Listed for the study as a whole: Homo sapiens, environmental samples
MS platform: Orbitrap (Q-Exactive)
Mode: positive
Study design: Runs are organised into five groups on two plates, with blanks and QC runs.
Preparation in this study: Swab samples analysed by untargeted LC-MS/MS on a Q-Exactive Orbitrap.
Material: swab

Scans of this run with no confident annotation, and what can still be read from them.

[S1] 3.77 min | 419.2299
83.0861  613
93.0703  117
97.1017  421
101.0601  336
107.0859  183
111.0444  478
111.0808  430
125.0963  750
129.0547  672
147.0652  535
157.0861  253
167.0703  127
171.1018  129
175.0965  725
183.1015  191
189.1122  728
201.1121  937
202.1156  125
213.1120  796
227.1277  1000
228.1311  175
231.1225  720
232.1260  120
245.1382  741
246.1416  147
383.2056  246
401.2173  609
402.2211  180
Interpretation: Ion formula probably C20H35O9+.
Annotated peaks: 401.2173 C20H33O8+ (loss of H2O) | 383.2056 C20H31O7+ (loss of 2 H2O) | 245.1382 C12H21O5+ | 231.1225 C11H19O5+ | 227.1277 C12H19O4+ | 213.1120 C11H17O4+ | 201.1121 C10H17O4+ | 189.1122 C9H17O4+ | 183.1015 C10H15O3+ | 175.0965 C8H15O4+ | 171.1018 C9H15O3+ | 167.0703 C9H11O3+ | 157.0861 C8H13O3+ | 147.0652 C6H11O4+ | 129.0547 C6H9O3+ | 111.0808 C7H11O+ | 111.0444 C6H7O2+ | 107.0859 C8H11+ | 101.0601 C5H9O2+ | 97.1017 C7H13+ | 93.0703 C7H9+ | 83.0861 C6H11+

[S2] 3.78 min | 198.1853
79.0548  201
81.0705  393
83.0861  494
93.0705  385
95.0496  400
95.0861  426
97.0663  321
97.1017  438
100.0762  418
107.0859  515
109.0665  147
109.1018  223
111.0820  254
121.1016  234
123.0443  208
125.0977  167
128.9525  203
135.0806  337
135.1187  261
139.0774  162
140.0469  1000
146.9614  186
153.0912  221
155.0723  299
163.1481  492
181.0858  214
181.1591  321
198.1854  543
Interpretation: Ion formula C12H24NO+; adduct and structure open.

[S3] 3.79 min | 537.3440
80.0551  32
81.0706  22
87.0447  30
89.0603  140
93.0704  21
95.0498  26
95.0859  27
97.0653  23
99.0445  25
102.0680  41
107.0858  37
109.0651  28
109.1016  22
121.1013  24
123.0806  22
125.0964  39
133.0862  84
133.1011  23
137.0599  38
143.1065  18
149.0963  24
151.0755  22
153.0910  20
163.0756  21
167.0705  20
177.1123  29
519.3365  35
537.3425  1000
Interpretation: Tentative formulas, best first: C30H49O8+, score 0.58. If C30H49O8+: peaks explained: 167.0705 C9H11O3+, 163.0756 C10H11O2+, 153.0910 C9H13O2+, 151.0755 C9H11O2+, 149.0963 C10H13O+, 143.1065 C8H15O2+, 137.0599 C8H9O2+, 133.1011 C10H13+, 121.1013 C9H13+, 109.1016 C8H13+, 109.0651 C7H9O+, 107.0858 C8H11+, 99.0445 C5H7O2+, 97.0653 C6H9O+, 95.0859 C7H11+, 95.0498 C6H7O+, 93.0704 C7H9+, 87.0447 C4H7O2+, 81.0706 C6H9+.

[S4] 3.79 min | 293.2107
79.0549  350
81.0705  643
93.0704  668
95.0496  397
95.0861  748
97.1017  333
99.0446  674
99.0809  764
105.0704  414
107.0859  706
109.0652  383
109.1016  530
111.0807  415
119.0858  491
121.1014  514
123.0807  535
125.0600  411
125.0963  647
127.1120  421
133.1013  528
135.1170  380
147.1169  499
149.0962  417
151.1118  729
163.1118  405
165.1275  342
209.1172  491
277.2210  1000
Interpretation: Likely formula C18H28O3 ([M+H]+, ion C18H29O3+). Class: Fatty Acyls. Estimated probability 0.87.
Annotated peaks: 209.1172 C12H17O3+ (loss of C6H12) | 165.1275 C11H17O+ | 163.1118 C11H15O+ | 151.1118 C10H15O+ | 149.0962 C10H13O+ | 147.1169 C11H15+ | 135.1170 C10H15+ | 133.1013 C10H13+ | 127.1120 C8H15O+ | 125.0600 C7H9O2+ | 121.1014 C9H13+ | 119.0858 C9H11+ | 111.0807 C7H11O+ | 109.1016 C8H13+ | 109.0652 C7H9O+ | 107.0859 C8H11+ | 105.0704 C8H9+ | 99.0809 C6H11O+ | 99.0446 C5H7O2+ | 97.1017 C7H13+ | 95.0861 C7H11+ | 95.0496 C6H7O+ | 93.0704 C7H9+ | 81.0705 C6H9+ | 79.0549 C6H7+

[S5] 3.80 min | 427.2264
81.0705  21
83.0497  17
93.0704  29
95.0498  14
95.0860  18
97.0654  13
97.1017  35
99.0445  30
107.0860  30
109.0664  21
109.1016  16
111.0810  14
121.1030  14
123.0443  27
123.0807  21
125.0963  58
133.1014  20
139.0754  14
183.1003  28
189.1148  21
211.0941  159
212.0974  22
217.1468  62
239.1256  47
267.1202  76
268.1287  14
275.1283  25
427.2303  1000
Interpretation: Low-mass fragments fit 133.1014 C10H13+, 123.0443 C7H7O2+, 111.0810 C7H11O+, 109.1016 C8H13+, 107.0860 C8H11+, 99.0445 C5H7O2+, 97.1017 C7H13+, 97.0654 C6H9O+, 95.0860 C7H11+, 95.0498 C6H7O+, 93.0704 C7H9+, 83.0497 C5H7O+, 81.0705 C6H9+.

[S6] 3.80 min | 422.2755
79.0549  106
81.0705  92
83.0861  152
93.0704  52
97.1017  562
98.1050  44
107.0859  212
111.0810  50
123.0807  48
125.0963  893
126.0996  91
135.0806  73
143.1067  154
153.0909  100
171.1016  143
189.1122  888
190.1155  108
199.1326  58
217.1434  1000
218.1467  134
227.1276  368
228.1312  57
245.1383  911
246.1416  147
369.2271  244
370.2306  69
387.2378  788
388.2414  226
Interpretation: Ion formula probably C20H40NO8+.
Annotated peaks: 387.2378 C20H35O7+ (loss of H2O + NH3) | 369.2271 C20H33O6+ (loss of 2 H2O + NH3) | 245.1383 C12H21O5+ | 227.1276 C12H19O4+ | 217.1434 C11H21O4+ | 199.1326 C11H19O3+ | 189.1122 C9H17O4+ | 171.1016 C9H15O3+ | 153.0909 C9H13O2+ | 143.1067 C8H15O2+ | 135.0806 C9H11O+ | 111.0810 C7H11O+ | 107.0859 C8H11+ | 97.1017 C7H13+ | 93.0704 C7H9+ | 83.0861 C6H11+ | 81.0705 C6H9+ | 79.0549 C6H7+

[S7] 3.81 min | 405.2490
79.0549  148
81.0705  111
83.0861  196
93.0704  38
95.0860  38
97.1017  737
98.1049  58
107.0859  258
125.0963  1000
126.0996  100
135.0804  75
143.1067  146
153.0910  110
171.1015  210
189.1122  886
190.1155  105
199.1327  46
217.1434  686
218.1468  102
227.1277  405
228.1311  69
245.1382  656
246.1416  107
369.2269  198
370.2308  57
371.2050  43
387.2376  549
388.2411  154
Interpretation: Ion formula probably C20H37O8+.
Annotated peaks: 387.2376 C20H35O7+ (loss of H2O) | 369.2269 C20H33O6+ (loss of 2 H2O) | 245.1382 C12H21O5+ | 227.1277 C12H19O4+ | 217.1434 C11H21O4+ | 199.1327 C11H19O3+ | 189.1122 C9H17O4+ | 171.1015 C9H15O3+ | 153.0910 C9H13O2+ | 143.1067 C8H15O2+ | 135.0804 C9H11O+ | 107.0859 C8H11+ | 97.1017 C7H13+ | 83.0861 C6H11+ | 81.0705 C6H9+ | 79.0549 C6H7+

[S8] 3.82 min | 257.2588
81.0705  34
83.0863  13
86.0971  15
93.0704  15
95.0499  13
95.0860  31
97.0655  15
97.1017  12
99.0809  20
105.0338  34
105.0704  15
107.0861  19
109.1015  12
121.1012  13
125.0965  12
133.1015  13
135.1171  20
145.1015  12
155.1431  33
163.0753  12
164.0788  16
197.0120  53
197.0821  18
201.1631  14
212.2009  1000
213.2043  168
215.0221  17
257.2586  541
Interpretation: [M+H]+ of C15H32N2O, probably N-[3-(dimethylamino)propyl]decanamide, CCCCCCCCCC(=O)NCCCN(C)C. Class: Fatty Acyls. Estimated probability 0.77.
Ranked candidates for C15H32N2O [M+H]+: N-[3-(dimethylamino)propyl]decanamide, CCCCCCCCCC(=O)NCCCN(C)C: 0.77 | not listed: 0.23
Annotated peaks: 257.2586 C15H33N2O+ (precursor) | 212.2009 C13H26NO+ (loss of C2H7N)

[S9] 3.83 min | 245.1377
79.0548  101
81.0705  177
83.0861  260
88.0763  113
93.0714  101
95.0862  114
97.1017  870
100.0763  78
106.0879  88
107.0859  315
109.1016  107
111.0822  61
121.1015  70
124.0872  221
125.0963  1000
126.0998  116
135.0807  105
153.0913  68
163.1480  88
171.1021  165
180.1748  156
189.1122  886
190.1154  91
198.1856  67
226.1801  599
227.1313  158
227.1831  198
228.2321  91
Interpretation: Precursor loses C6H10O5 to 83.0861. Low-mass fragments fit 171.1021 C9H15O3+, 124.0872 C6H10N3+, 121.1015 C9H13+, 109.1016 C8H13+, 107.0859 C8H11+, 100.0763 C5H10NO+, 97.1017 C7H13+, 95.0862 C7H11+, 88.0763 C4H10NO+, 83.0861 C6H11+, 81.0705 C6H9+, 79.0548 C6H7+.

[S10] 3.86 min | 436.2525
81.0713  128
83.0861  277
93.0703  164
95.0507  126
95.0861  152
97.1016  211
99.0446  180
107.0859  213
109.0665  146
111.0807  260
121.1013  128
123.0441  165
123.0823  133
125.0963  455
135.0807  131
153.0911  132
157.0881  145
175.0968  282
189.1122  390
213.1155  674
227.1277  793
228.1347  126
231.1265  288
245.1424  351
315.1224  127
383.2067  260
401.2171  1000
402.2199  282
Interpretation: Ion formula probably C20H38NO9+. Estimated probability 0.85.
Annotated peaks: 401.2171 C20H33O8+ (loss of H2O + NH3) | 383.2067 C20H31O7+ (loss of 2 H2O + NH3) | 231.1265 C14H17NO2+• | 227.1277 C12H19O4+ | 213.1155 C14H15NO+• | 189.1122 C9H17O4+ | 175.0968 C8H15O4+ | 157.0881 C11H11N+• | 153.0911 C9H13O2+ | 135.0807 C9H11O+ | 123.0441 C7H7O2+ | 121.1013 C9H13+ | 111.0807 C7H11O+ | 107.0859 C8H11+ | 99.0446 C5H7O2+ | 97.1016 C7H13+ | 95.0861 C7H11+ | 93.0703 C7H9+ | 83.0861 C6H11+

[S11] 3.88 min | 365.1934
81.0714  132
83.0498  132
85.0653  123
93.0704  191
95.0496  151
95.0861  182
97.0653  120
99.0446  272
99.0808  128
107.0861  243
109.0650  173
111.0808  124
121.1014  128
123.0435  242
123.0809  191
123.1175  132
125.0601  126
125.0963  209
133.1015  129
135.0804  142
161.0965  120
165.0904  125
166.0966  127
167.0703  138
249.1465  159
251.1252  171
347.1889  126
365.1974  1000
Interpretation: Ion formula probably C20H29O6+. Estimated probability 0.74.
Annotated peaks: 365.1974 C20H29O6+ (precursor) | 167.0703 C9H11O3+ | 165.0904 C10H13O2+ | 161.0965 C11H13O+ | 135.0804 C9H11O+ | 133.1015 C10H13+ | 125.0601 C7H9O2+ | 123.1175 C9H15+ | 123.0435 C7H7O2+ | 121.1014 C9H13+ | 111.0808 C7H11O+ | 109.0650 C7H9O+ | 107.0861 C8H11+ | 99.0808 C6H11O+ | 99.0446 C5H7O2+ | 97.0653 C6H9O+ | 95.0861 C7H11+ | 95.0496 C6H7O+ | 93.0704 C7H9+ | 85.0653 C5H9O+ | 83.0498 C5H7O+

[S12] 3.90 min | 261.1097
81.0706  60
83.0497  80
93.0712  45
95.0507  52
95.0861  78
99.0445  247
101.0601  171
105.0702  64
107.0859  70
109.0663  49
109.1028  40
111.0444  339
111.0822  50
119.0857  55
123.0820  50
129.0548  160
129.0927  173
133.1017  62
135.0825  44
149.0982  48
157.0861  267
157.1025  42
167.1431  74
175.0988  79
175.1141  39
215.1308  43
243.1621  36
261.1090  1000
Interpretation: Ion formula probably C13H18NaO4+. Estimated probability 0.56.
Annotated peaks: 261.1090 C13H18NaO4+ (precursor) | 157.0861 C8H13O3+ | 133.1017 C10H13+ | 129.0548 C6H9O3+ | 119.0857 C9H11+ | 111.0444 C6H7O2+ | 107.0859 C8H11+ | 105.0702 C8H9+ | 101.0601 C5H9O2+ | 99.0445 C5H7O2+ | 95.0861 C7H11+ | 83.0497 C5H7O+ | 81.0706 C6H9+

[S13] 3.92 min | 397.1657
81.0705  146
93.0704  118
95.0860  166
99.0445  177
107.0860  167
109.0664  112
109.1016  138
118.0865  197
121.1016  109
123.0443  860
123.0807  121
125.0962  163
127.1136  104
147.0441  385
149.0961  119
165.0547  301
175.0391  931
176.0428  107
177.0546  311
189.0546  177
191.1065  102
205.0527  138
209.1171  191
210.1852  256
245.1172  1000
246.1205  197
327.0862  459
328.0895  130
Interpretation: Low-mass fragments fit 149.0961 C10H13O+, 123.0443 C7H7O2+, 121.1016 C9H13+, 118.0865 C5H12NO2+, 109.1016 C8H13+, 107.0860 C8H11+, 99.0445 C5H7O2+, 95.0860 C7H11+, 93.0704 C7H9+, 81.0705 C6H9+.

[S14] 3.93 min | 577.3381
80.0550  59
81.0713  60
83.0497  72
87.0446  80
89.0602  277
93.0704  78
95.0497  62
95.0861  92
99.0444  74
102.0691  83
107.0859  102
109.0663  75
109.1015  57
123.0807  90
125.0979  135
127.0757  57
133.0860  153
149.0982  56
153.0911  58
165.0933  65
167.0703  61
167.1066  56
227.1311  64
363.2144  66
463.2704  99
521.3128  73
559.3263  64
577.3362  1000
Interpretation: Low-mass fragments fit 133.0860 C6H13O3+, 127.0757 C7H11O2+, 109.1015 C8H13+, 107.0859 C8H11+, 99.0444 C5H7O2+, 95.0861 C7H11+, 95.0497 C6H7O+, 93.0704 C7H9+, 89.0602 C4H9O2+, 87.0446 C4H7O2+, 83.0497 C5H7O+.

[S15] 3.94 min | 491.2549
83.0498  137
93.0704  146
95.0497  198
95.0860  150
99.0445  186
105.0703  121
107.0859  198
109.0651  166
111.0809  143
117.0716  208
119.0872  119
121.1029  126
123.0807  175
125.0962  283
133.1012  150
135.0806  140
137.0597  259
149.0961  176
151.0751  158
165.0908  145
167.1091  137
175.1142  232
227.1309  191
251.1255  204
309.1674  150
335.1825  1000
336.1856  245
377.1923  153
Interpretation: Low-mass fragments fit 149.0961 C10H13O+, 135.0806 C9H11O+, 133.1012 C10H13+, 111.0809 C7H11O+, 109.0651 C7H9O+, 107.0859 C8H11+, 105.0703 C8H9+, 99.0445 C5H7O2+, 95.0860 C7H11+, 95.0497 C6H7O+, 93.0704 C7H9+, 83.0498 C5H7O+.

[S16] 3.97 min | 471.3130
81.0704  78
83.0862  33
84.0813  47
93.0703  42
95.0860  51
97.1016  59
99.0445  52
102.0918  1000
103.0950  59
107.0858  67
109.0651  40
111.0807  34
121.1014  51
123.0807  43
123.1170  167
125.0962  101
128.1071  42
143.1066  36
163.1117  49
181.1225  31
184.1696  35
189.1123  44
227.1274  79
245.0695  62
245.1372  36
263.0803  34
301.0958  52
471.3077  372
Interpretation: Low-mass fragments fit 123.1170 C9H15+, 121.1014 C9H13+, 107.0858 C8H11+, 102.0918 C5H12NO+, 99.0445 C5H7O2+, 97.1016 C7H13+, 95.0860 C7H11+, 81.0704 C6H9+.

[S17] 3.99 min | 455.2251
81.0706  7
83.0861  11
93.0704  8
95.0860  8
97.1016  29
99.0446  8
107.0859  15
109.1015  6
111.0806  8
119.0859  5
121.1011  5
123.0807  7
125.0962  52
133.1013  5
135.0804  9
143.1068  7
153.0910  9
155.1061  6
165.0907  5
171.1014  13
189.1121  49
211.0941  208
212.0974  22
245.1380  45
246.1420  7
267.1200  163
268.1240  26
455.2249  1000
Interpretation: Ion formula probably C21H36NaO9+.
Annotated peaks: 455.2249 C21H36NaO9+ (precursor) | 267.1200 C12H20NaO5+ | 245.1380 C12H21O5+ | 211.0941 C9H16NaO4+ | 189.1121 C9H17O4+ | 171.1014 C9H15O3+ | 153.0910 C9H13O2+ | 135.0804 C9H11O+ | 107.0859 C8H11+ | 97.1016 C7H13+ | 93.0704 C7H9+ | 83.0861 C6H11+

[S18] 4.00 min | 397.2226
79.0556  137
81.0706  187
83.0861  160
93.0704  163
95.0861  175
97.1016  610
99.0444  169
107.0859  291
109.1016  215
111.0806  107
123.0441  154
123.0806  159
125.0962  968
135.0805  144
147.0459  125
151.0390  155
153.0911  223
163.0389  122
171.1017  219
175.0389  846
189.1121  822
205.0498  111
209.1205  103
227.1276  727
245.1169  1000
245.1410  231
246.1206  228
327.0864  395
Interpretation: Low-mass fragments fit 171.1017 C9H15O3+, 135.0805 C9H11O+, 123.0441 C7H7O2+, 111.0806 C7H11O+, 109.1016 C8H13+, 107.0859 C8H11+, 99.0444 C5H7O2+, 97.1016 C7H13+, 95.0861 C7H11+, 93.0704 C7H9+, 83.0861 C6H11+, 81.0706 C6H9+.

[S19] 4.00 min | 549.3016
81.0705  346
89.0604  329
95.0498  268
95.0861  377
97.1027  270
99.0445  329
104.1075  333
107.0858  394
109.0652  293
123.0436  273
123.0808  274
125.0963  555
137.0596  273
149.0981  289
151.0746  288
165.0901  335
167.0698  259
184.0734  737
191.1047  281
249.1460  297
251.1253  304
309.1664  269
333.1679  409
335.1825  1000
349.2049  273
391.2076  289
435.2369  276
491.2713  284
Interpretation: Low-mass fragments fit 109.0652 C7H9O+, 107.0858 C8H11+, 104.1075 C5H14NO+, 99.0445 C5H7O2+, 95.0861 C7H11+, 95.0498 C6H7O+, 89.0604 C4H9O2+, 81.0705 C6H9+.
